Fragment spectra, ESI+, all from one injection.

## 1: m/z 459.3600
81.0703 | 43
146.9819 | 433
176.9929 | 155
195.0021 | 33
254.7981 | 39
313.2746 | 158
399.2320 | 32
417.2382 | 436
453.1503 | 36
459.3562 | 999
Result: Low-mass fragments fit 81.0703 C6H9+. RT = 6.3 min

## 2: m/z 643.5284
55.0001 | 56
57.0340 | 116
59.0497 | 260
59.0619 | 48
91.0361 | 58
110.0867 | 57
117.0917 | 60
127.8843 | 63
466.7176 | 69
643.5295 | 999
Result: Tentative formulas, best first: C41H71O5+ 0.15. Low-mass fragments fit 117.0917 C6H13O2+, 59.0497 C3H7O+, 57.0340 C3H5O+. RT = 9.0 min

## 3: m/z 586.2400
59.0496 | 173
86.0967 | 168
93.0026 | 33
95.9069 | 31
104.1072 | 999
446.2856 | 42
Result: Low-mass fragments fit 104.1072 C5H14NO+, 86.0967 C5H12N+, 59.0496 C3H7O+. Often a marker: 104.1072 (choline), 86.0967 (leucine or isoleucine immonium); isomers are possible. RT = 6.3 min

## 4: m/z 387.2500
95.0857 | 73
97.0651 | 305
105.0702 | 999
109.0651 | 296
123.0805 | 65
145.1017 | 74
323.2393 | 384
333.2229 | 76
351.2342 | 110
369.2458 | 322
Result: Low-mass fragments fit 145.1017 C11H13+, 123.0805 C8H11O+, 109.0651 C7H9O+, 105.0702 C8H9+, 97.0651 C6H9O+, 95.0857 C7H11+. RT = 5.0 min

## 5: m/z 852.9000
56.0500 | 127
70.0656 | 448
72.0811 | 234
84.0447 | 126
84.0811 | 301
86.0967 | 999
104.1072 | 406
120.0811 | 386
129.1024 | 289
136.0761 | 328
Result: Low-mass fragments fit 136.0761 C8H10NO+, 129.1024 C6H13N2O+, 120.0811 C8H10N+, 104.1072 C5H14NO+, 86.0967 C5H12N+, 84.0811 C5H10N+, 84.0447 C4H6NO+, 72.0811 C4H10N+, 70.0656 C4H8N+, 56.0500 C3H6N+. Often a marker: 136.0761 (tyrosine immonium), 120.0811 (phenylalanine immonium), 104.1072 (choline); isomers are possible. RT = 6.1 min

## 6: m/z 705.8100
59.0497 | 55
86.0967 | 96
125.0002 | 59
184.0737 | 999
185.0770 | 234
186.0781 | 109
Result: Low-mass fragments fit 86.0967 C5H12N+, 59.0497 C3H7O+. RT = 9.1 min

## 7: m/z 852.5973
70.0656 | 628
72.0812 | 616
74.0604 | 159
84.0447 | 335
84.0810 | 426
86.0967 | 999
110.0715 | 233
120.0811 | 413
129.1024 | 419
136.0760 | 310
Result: Low-mass fragments fit 136.0760 C8H10NO+, 129.1024 C6H13N2O+, 120.0811 C8H10N+, 110.0715 C5H8N3+, 86.0967 C5H12N+, 84.0810 C5H10N+, 84.0447 C4H6NO+, 74.0604 C3H8NO+, 72.0812 C4H10N+, 70.0656 C4H8N+. Often a marker: 136.0760 (tyrosine immonium), 120.0811 (phenylalanine immonium), 110.0715 (histidine immonium); isomers are possible. RT = 5.0 min

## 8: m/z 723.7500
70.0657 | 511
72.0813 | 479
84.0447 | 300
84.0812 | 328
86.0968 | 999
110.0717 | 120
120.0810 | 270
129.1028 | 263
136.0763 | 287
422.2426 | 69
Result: Tentative formulas, best first: C50H95N2+ 0.35. Low-mass fragments fit 136.0763 C8H10NO+, 129.1028 C6H13N2O+, 120.0810 C8H10N+, 110.0717 C5H8N3+, 86.0968 C5H12N+, 84.0812 C5H10N+, 84.0447 C4H6NO+, 72.0813 C4H10N+, 70.0657 C4H8N+. Often a marker: 136.0763 (tyrosine immonium), 120.0810 (phenylalanine immonium), 86.0968 (leucine or isoleucine immonium); isomers are possible. RT = 5.6 min

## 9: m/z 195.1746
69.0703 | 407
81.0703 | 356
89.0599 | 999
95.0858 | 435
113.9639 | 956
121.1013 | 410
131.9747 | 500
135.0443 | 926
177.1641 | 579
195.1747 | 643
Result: The ion is C13H23O+. RT = 7.0 min

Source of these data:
Species: Mus musculus
Acquired on: Q Exactive
Extract: methanol-water (1:1)
Method: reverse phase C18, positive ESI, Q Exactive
Material: caecum
Dataset: ABX 3D Mouse Plates 1-16
Accession: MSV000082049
